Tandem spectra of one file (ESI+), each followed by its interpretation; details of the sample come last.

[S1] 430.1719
395.1313/100% | 377.1202/70% | 349.1282/67% "C18H21O7+ (CH7NO3 lost)" | 413.1429/58% | 331.1178/53% "C18H19O6+ (CH9NO4 lost)"
367.1395/51% "C18H23O8+ (CH5NO2 lost)" | 377.1657/34% | 303.1228/32% "C17H19O5+" | 99.0440/31% "C5H7O2+" | 289.1076/25% "C16H17O5+"
359.1099/24% | 321.1329/22% "C17H21O6+" | 395.1717/22% | 349.1650/21% | 287.1273/21% "C17H19O4+"
359.1520/21% | 335.1121/20% "C17H19O7+ (C2H9NO3 lost)" | 271.0957/20% "C16H15O4+" | 313.1440/19% | 412.1384/19%
257.1173/19% "C16H17O3+" | 331.1538/19% | 285.1126/19% "C17H17O4+" | 215.1073/18% "C14H15O2+" | 261.1112/17% "C15H17O4+"
333.1343/16% | 313.1078/16% "C18H17O5+" | 247.0961/16% "C14H15O4+"
Best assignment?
C19H28NO10+; most likely C19H24O10 as [M+NH4]+. No structure assigned. Confidence 0.96. Eluted at 4.1 min.

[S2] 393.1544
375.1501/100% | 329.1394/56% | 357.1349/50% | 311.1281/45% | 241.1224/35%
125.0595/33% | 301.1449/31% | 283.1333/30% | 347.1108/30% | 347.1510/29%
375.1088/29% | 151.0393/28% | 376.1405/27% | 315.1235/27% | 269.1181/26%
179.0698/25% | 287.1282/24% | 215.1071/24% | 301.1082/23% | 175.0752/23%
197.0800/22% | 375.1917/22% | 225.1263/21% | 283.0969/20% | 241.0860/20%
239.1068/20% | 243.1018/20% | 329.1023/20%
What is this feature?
Fragments with one fitting formula: 125.0595 C7H9O2+. Formula: undetermined. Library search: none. Eluted at 4.1 min.

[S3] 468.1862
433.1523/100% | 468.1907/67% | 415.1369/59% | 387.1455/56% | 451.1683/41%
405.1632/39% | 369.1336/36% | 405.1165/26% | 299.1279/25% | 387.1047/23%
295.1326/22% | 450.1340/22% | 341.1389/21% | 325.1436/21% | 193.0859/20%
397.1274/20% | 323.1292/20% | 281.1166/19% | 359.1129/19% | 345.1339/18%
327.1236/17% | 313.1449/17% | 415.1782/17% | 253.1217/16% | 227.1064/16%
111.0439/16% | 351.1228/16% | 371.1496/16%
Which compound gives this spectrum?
Fragments with one fitting formula: 111.0439 C6H7O2+. Formula: undetermined. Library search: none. Eluted at 4.1 min.

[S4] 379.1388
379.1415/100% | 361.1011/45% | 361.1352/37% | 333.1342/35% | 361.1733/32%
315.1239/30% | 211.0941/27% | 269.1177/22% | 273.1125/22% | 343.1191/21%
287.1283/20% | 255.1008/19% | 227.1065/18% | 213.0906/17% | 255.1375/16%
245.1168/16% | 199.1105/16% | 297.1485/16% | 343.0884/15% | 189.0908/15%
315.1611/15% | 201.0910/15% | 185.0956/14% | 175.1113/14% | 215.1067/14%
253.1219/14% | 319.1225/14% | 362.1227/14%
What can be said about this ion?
Losses from the precursor: CH2O2 to 333.1342. Formula: undetermined. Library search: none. Eluted at 4.1 min.

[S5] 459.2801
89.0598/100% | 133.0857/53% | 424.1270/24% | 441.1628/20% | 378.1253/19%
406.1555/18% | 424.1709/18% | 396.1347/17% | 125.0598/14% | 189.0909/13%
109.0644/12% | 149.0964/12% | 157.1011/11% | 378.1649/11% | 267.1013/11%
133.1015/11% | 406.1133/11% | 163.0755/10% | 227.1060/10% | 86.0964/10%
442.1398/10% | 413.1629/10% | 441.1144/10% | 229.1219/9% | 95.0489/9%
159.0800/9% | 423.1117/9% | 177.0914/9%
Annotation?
Fragments with one fitting formula: 159.0800 C11H11O+, 157.1011 C12H13+, 149.0964 C10H13O+, 133.1015 C10H13+, 133.0857 C6H13O3+, 125.0598 C7H9O2+, 109.0644 C7H9O+, 95.0489 C6H7O+, 89.0598 C4H9O2+, 86.0964 C5H12N+. Often a marker: 133.0857 (polyethylene glycol unit), 89.0598 (polyethylene glycol unit); isomers are possible. Formula: undetermined. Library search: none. Eluted at 4.1 min.

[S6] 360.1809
360.1819/100% "precursor" | 342.1709/11% "C20H24NO4+ (H2O lost)" | 342.1354/8% | 325.1278/6% | 162.0549/4% "C9H8NO2+"
307.1172/4% | 314.1405/4% | 342.0947/4% | 279.1246/3% "C18H17NO2+•" | 314.1762/3%
86.0965/3% "C5H12N+" | 213.1237/3% | 316.1573/3% | 297.1316/3% | 120.0808/2% "C8H10N+"
343.1351/2% | 296.1295/2% | 237.1121/2% "C13H17O4+" | 123.0803/2% "C8H11O+" | 261.1131/2%
109.0647/2% "C7H9O+" | 324.1244/2% | 217.1333/2% | 325.1646/2% | 83.0493/2% "C5H7O+"
219.1013/2% "C13H15O3+" | 201.1240/2% | 289.1083/2%
What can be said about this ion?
Ion formula C20H26NO5+; adduct and structure open. A better scan would help confirm this. Confidence 0.98. Eluted at 4.1 min.

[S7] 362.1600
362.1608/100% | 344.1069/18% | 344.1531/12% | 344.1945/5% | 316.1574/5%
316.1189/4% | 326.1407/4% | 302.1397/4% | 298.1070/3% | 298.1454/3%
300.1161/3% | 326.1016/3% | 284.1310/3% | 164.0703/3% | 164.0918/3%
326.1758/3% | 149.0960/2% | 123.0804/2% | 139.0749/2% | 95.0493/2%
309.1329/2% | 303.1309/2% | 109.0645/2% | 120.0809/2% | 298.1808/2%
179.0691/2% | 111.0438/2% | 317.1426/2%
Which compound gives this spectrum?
Tentative composition C19H24NO6+. A better scan would help confirm this. Eluted at 4.2 min.

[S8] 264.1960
264.1959/100% "precursor" | 246.1852/86% "C16H24NO+ (H2O lost)" | 107.0491/18% "C7H7O+" | 201.1273/15% "C14H17O+ (C2H9NO lost)" | 133.0648/14% "C9H9O+"
246.1137/6% | 145.0649/4% "C10H9O+" | 159.0804/4% | 246.0730/4% | 246.1493/4%
218.0806/3%
What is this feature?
Likely Desvenlafaxine, CN(C)CC(c1ccc(O)cc1)C1(O)CCCCC1 (C16H25NO2, [M+H]+). Class: Organooxygen compounds. Confidence 0.75. Eluted at 4.2 min.
Ranked candidates for C16H25NO2 [M+H]+: 0.75 Desvenlafaxine, CN(C)CC(c1ccc(O)cc1)C1(O)CCCCC1; 0.25 something else

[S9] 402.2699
103.0753/100% "C5H11O2+" | 89.0597/79% "C4H9O2+" | 133.0859/60% "C6H13O3+" | 367.1388/54% | 147.1013/39% "C7H15O3+"
349.1280/33% | 321.1332/26% | 385.2425/26% "C17H37O9+ (NH3 lost)" | 339.1436/22% | 385.1504/20%
384.1434/16% | 177.1122/16% "C8H17O4+" | 303.1230/14% | 291.1223/14% | 331.1170/13%
323.1494/12% | 384.1053/11% | 275.1279/11% | 384.1873/10% | 307.1176/10%
247.1315/10% | 261.1124/10% | 219.1019/10% "C13H15O3+" | 293.1385/9% | 305.1373/9%
339.1063/9% | 245.1177/9% | 356.1569/9%
Annotation?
[M+NH4]+ of C17H36O9; a weak lead is COCCOCCOCCOCCOCCOCCOCCOCCO or something close to it. Confidence 0.51. Eluted at 4.3 min.
Ranked candidates for C17H36O9 [M+NH4]+: 0.35 COCCOCCOCCOCCOCCOCCOCCOCCO; 0.65 something else

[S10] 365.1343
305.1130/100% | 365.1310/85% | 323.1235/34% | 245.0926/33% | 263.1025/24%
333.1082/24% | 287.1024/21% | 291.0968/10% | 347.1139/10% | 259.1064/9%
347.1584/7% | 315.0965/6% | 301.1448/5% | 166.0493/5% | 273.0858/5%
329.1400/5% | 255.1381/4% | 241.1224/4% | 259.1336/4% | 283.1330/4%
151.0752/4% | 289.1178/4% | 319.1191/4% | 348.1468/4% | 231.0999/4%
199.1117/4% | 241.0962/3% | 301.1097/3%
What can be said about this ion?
Losses from the precursor: CH4O to 333.1082, C2H2O to 323.1235, C2H4O2 to 305.1130. Candidate ion formulas, none certain: C17H21N2O7+ (66% of fragment height). The first would be C17H20N2O7 as [M+H]+. Under C17H21N2O7+: peaks explained: 333.1082 C16H17N2O6+, 323.1235 C15H19N2O6+, 305.1130 C15H17N2O5+, 291.0968 C14H15N2O5+, 287.1024 C15H15N2O4+, 263.1025 C13H15N2O4+, 245.0926 C13H13N2O3+, 241.1224 C16H17O2+, 166.0493 C8H8NO3+. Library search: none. Eluted at 4.3 min.

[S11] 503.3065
89.0598/100% "C4H9O2+ from *CCOCCO" | 133.0859/57% "C6H13O3+ from *CCOCCOCCO" | 177.1130/15% "C8H17O4+ from *CCOCCOCCOCCO" | 485.1773/12% | 87.0440/7% "C4H7O2+"
109.0648/7% "C7H9O+" | 137.0594/7% "C8H9O2+" | 457.1491/6% | 95.0490/6% "C6H7O+" | 179.0698/5% "C10H11O3+"
422.1533/5% | 404.1407/5% | 201.0905/5% "C13H13O2+" | 459.1663/5% | 379.1148/4%
321.1481/4% | 468.1538/4% | 161.0962/4% "C11H13O+" | 83.0492/4% "C5H7O+" | 131.0700/4% "C6H11O3+"
187.0755/4% "C12H11O2+" | 205.0854/4% "C12H13O3+" | 149.0965/4% "C10H13O+" | 163.1121/4% | 218.0903/4%
131.0854/4% | 229.1230/4% | 95.0851/4%
What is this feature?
Likely undecaethylene glycol, OCCOCCOCCOCCOCCOCCOCCOCCOCCOCCOCCO (C22H46O12, [M+H]+). Class: Organooxygen compounds. Confidence 0.83. Eluted at 4.3 min.
Ranked candidates for C22H46O12 [M+H]+: 0.83 undecaethylene glycol, OCCOCCOCCOCCOCCOCCOCCOCCOCCOCCOCCO; 0.17 something else

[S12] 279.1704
120.0807/100% "C8H10N+" | 279.1703/28% "precursor" | 229.1335/16% "C14H17N2O+ (CH6O2 lost)" | 247.1440/4% | 86.0965/3%
132.1019/3%
Annotation?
[M+H]+ of C15H22N2O3; a weak lead is H-Phe-Leu-OH, CC(C)CC(NC(=O)C(N)Cc1ccccc1)C(=O)O or something close to it. Class: Carboxylic acids and derivatives. Confidence 0.53. Eluted at 4.3 min.

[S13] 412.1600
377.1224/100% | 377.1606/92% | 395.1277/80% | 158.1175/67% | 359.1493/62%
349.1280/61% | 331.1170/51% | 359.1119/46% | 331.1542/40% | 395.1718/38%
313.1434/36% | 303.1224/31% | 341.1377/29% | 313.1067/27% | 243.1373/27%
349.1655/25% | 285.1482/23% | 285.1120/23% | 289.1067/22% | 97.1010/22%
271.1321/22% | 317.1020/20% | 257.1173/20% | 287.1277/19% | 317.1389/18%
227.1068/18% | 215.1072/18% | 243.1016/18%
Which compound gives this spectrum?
Losses from the precursor: H2O + NH3 to 377.1224. Fragments with one fitting formula: 158.1175 C8H16NO2+, 97.1010 C7H13+. Formula: undetermined. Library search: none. Eluted at 4.4 min.

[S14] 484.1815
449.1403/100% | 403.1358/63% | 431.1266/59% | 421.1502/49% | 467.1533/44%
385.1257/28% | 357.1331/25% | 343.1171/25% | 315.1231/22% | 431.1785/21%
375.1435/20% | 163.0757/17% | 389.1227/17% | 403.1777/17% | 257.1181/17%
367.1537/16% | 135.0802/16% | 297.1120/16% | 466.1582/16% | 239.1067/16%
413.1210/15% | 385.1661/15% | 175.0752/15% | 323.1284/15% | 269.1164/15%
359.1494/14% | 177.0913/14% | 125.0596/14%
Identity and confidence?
Fragments with one fitting formula: 135.0802 C9H11O+, 125.0596 C7H9O2+. Formula: undetermined. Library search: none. Eluted at 4.4 min.

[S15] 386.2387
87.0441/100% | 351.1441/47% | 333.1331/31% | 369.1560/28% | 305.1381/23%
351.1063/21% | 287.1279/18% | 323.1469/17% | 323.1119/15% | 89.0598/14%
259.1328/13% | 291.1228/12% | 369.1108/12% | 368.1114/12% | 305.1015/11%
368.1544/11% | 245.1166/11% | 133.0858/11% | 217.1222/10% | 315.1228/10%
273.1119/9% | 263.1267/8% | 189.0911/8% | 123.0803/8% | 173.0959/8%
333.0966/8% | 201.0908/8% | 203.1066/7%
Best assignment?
C16H36NO9+; most likely C16H32O9 as [M+NH4]+. No structure assigned. Eluted at 4.4 min.

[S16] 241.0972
241.0968/100% "precursor" | 223.0860/71% "C14H11N2O+ (H2O lost)" | 163.1117/12% | 177.0909/9% | 149.0961/8%
135.0805/6% | 195.1013/6% | 167.0704/6% | 223.1309/6% | 205.1219/5%
107.0854/5% | 181.0735/5% | 125.0595/5% "C7H9O2+" | 121.1010/4% | 109.1013/4%
163.0751/4% "C10H11O2+ (C4H2N2 lost)" | 109.0647/4% "C7H9O+" | 153.0908/4% | 205.0864/4% | 93.0700/3% "C7H9+"
123.0806/3% | 195.0651/3% | 137.0962/3% | 99.0442/3% "C5H7O2+" | 119.0852/3%
159.1173/3% | 97.0649/3% "C6H9O+" | 167.1065/3%
Identity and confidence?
[M+H]+ of C14H12N2O2; a weak lead is O=C(O)CCc1nccc2c1[nH]c1ccccc12 or something close to it. Confidence 0.56. Eluted at 4.4 min.
Ranked candidates for C14H12N2O2 [M+H]+: 0.10 O=C(O)CCc1nccc2c1[nH]c1ccccc12; 0.90 something else

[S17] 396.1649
379.1371/100% | 361.1284/93% "C19H21O7+ (H2O + NH3 lost)" | 333.1335/63% "C18H21O6+ (CH5NO2 lost)" | 315.1225/50% "C18H19O5+ (CH7NO3 lost)" | 378.1569/48%
361.1659/48% | 343.1175/43% "C19H19O6+ (2 H2O + NH3 lost)" | 343.1546/34% | 315.1591/32% | 287.1275/29% "C17H19O4+"
360.1471/28% | 379.1774/25% | 269.1169/24% "C17H17O3+" | 273.1122/24% "C16H17O4+" | 378.2017/24%
297.1124/24% "C18H17O4+ (CH9NO4 lost)" | 297.1484/20% | 332.1524/20% | 245.1171/19% "C15H17O3+" | 271.1319/19% "C17H19O3+"
229.1230/17% "C15H17O2+" | 227.1072/17% "C15H15O2+" | 333.1696/17% | 301.1078/16% "C17H17O5+ (C2H9NO3 lost)" | 241.1224/16% "C16H17O2+"
213.1273/16% "C15H17O+" | 255.1017/15% "C16H15O3+" | 325.1438/15%
Which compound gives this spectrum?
C19H26NO8+; most likely C19H22O8 as [M+NH4]+. No structure assigned. Confidence 0.88. Eluted at 4.4 min.

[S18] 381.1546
381.1523/100% "precursor" | 363.1450/59% | 317.1388/41% "C18H21O5+ (CH2O2 + H2O lost)" | 345.1341/37% "C19H21O6+ (2 H2O lost)" | 299.1281/32% "C18H19O4+ (CH6O4 lost)"
257.1175/30% "C16H17O3+" | 364.1414/29% | 335.1503/25% | 229.1218/24% "C15H17O2+" | 271.1333/24% "C17H19O3+"
173.0956/20% "C12H13O+" | 189.0902/19% "C12H13O2+" | 239.1074/19% "C16H15O2+" | 346.1317/19% | 363.1055/18%
187.1116/18% "C13H15O+" | 215.1062/18% "C14H15O2+" | 253.1222/17% "C17H17O2+" | 345.1720/17% | 123.0805/17% "C8H11O+"
149.0964/16% "C10H13O+" | 211.1119/16% "C15H15O+" | 243.1003/16% | 243.1371/16% "C16H19O2+" | 109.0650/16% "C7H9O+"
275.1275/15% "C16H19O4+" | 303.1238/15% | 327.1223/15% "C19H19O5+ (3 H2O lost)"
What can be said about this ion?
C19H25O8+; most likely C19H24O8 as [M+H]+. No structure assigned. Confidence 0.92. Eluted at 4.4 min.

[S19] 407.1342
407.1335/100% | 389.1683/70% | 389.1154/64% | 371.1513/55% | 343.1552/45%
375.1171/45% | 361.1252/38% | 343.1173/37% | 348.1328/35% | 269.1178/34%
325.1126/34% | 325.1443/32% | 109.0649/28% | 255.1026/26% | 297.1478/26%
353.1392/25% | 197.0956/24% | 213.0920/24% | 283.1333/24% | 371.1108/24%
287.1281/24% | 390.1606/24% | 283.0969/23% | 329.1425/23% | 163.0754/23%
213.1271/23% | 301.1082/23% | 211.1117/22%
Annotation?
Tentative composition C20H23O9+. Eluted at 4.4 min.

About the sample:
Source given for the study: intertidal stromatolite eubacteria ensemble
MS platform: Q Exactive
Run details: material: pool water (dissolved organic matter); method: C18 reverse phase, positive ESI, Q Exactive; extract: methanol (100%); site: S4; setting: stromatolite barrage pool
Dataset: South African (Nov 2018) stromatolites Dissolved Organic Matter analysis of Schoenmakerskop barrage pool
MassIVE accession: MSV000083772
